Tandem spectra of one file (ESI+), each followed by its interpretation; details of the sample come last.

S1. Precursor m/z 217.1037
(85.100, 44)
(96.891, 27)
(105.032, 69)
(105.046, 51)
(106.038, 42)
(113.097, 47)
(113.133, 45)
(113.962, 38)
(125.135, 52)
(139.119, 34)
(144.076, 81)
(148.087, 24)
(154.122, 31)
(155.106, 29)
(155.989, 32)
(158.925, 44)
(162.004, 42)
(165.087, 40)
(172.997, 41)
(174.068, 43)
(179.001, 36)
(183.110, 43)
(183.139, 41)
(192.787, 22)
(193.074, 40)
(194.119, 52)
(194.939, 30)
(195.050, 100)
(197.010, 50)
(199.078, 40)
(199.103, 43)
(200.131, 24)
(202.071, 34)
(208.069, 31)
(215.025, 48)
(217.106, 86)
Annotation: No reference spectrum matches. No formula scored well. Low-mass fragments fit 144.076 C5H10N3O2+, 125.135 C9H17+. tR 111 s.

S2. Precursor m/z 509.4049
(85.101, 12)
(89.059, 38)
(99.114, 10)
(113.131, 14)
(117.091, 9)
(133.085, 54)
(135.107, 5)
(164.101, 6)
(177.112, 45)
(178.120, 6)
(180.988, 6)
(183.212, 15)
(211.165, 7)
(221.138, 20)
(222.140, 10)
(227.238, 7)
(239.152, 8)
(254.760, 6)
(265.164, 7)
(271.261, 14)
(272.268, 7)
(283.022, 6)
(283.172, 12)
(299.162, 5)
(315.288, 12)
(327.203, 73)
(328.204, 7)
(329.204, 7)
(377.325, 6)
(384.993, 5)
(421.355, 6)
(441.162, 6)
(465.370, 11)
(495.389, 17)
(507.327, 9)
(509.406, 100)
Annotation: C27H57O8+; most likely C27H56O8 as [M+H]+. No structure assigned. tR 409 s.
Chance of each structure for C27H56O8 [M+H]+: CCCCCCCCCCCCCOCCOCCOCCOCCOCCOCCOCCO 0.27 | CC(C)CCCCCCCCCCOCCOCCOCCOCCOCCOCCOCCO 0.11 | something else 0.62
Annotated peaks: 85.101: C6H13+ | 117.091: C6H13O2+ | 183.212: C13H27+ | 227.238: C15H31O+ | 239.152: C10H23O6+ | 265.164: C12H25O6+ | 327.203: C14H31O8+ | 421.355: C23H49O6+ (C4H8O2 lost) | 495.389: C26H55O8+ (CH2 lost) | 509.406: C27H57O8+ precursor

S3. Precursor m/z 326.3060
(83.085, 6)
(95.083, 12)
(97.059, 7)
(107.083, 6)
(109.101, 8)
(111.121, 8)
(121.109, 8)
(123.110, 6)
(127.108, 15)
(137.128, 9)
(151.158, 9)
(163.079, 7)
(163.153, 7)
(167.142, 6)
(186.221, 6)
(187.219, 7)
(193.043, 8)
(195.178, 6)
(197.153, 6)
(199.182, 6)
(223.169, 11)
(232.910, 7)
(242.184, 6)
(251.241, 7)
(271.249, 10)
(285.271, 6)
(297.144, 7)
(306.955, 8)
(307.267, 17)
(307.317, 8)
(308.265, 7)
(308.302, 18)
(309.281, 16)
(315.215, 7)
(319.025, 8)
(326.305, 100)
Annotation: Tentative composition C20H40NO2+. tR 424 s.

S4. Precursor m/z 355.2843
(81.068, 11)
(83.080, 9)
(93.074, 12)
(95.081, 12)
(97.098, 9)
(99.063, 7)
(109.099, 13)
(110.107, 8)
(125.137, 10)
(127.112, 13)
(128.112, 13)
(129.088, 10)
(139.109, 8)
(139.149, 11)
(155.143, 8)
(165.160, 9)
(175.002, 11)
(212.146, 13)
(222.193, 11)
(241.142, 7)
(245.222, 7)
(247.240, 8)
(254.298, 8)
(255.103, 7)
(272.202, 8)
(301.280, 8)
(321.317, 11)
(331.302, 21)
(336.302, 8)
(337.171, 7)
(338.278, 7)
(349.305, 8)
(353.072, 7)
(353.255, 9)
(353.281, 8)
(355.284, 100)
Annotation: Tentative composition C21H39O4+. The call may need more than this one scan. tR 457 s.

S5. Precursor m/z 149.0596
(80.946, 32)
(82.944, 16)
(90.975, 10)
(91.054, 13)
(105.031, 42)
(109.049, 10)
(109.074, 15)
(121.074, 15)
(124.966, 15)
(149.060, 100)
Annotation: Tentative composition C9H9O2+. Possibly formed in the source. tR 594 s.

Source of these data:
Organism or sample type: Homo sapiens
Instrument: maXis
Preparation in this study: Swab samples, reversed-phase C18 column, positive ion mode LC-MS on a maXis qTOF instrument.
Method: C18 column, positive mode, maXis
Material: skin swab, hand
Project: Surferbiome Morocco
Accession: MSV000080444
